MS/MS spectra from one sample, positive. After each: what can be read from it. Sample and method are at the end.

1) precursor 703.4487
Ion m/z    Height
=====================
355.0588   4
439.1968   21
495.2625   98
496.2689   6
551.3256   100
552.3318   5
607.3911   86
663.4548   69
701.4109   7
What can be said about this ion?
Best ion formula, uncertain: C42H65NaO5P+. It comes off at 511 s.
Assigned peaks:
495.2625 = C28H41NaO4P+
551.3256 = C32H49NaO4P+
607.3911 = C38H56O4P+
663.4548 = C42H64O4P+

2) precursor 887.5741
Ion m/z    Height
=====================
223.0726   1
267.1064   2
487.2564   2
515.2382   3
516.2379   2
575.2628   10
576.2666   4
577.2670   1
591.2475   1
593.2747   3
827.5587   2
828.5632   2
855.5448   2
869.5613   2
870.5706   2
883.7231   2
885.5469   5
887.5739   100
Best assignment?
Neutral losses: H2O to 869.5613, CH4O to 855.5448. It comes off at 544 s.

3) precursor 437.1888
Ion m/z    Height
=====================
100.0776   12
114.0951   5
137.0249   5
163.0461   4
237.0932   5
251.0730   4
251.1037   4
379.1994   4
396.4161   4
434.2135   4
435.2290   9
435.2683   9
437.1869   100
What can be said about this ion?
Best ion formula, uncertain: C25H29N2O3S+. This scan alone may not settle the call. It comes off at 530 s.

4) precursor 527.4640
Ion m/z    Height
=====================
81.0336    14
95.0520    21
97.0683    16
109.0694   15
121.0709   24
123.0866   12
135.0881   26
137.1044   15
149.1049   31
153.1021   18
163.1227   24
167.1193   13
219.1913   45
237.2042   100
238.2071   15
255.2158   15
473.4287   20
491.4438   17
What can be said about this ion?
Low-mass fragments fit 163.1227 C10H15N2+, 153.1021 C8H13N2O+, 81.0336 C5H5O+. It comes off at 418 s.

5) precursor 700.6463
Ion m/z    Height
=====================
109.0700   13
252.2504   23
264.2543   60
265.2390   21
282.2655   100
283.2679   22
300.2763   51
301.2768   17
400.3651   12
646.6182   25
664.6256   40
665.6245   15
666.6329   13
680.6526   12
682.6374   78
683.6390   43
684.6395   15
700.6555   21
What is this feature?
Best ion formula, uncertain: C42H86NO6+. This scan alone may not settle the call. It comes off at 444 s.

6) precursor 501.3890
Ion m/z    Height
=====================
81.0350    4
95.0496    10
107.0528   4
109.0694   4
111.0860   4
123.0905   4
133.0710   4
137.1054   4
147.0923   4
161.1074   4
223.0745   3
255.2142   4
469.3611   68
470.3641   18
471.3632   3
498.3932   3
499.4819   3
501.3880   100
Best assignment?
Neutral losses: CH4O to 469.3611. Low-mass fragments fit 161.1074 C10H13N2+, 95.0496 C6H7O+. It comes off at 454 s.

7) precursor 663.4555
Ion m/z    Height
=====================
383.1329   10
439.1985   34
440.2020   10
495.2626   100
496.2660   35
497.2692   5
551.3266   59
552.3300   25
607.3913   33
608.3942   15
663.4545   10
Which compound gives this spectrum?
Composition C42H64O4P+; not identified further. This scan alone may not settle the call. It comes off at 503 s.

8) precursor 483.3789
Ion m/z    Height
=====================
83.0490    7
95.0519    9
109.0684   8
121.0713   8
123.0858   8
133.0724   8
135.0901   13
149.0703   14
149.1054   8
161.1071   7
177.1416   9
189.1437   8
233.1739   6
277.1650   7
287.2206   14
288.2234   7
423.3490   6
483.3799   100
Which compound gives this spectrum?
Low-mass fragments fit 161.1071 C10H13N2+, 83.0490 C5H7O+. It comes off at 427 s.

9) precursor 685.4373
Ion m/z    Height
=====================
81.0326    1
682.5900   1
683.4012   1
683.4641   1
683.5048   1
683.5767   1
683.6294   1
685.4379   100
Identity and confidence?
Composition C42H63NaO4P+; not identified further. Another ion of the same compound would help confirm this. It comes off at 495 s.

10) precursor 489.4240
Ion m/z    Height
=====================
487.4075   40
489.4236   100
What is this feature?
Candidate ion formulas, none certain: C31H57N2S+ (62% of fragment height). It comes off at 458 s.

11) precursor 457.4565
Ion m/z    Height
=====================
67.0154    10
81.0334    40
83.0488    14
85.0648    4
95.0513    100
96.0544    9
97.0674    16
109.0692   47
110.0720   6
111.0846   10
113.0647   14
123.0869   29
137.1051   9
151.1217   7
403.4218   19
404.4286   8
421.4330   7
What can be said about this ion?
Low-mass fragments fit 83.0488 C5H7O+, 81.0334 C5H5O+. It comes off at 436 s.

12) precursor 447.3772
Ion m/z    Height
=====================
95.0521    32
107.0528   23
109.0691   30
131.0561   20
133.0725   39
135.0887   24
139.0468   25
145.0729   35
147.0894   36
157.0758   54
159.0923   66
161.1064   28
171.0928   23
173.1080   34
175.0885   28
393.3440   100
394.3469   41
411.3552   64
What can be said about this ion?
Neutral losses: 2 H2O to 411.3552, 3 H2O to 393.3440. Low-mass fragments fit 157.0758 C10H9N2+. It comes off at 424 s.

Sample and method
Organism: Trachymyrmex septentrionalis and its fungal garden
Instrument: impact HD
Material: fungus garden
Latitude and longitude as deposited: 39.87 N, 74.53 W
Extract: dichloromethane:methanol 2:1
Data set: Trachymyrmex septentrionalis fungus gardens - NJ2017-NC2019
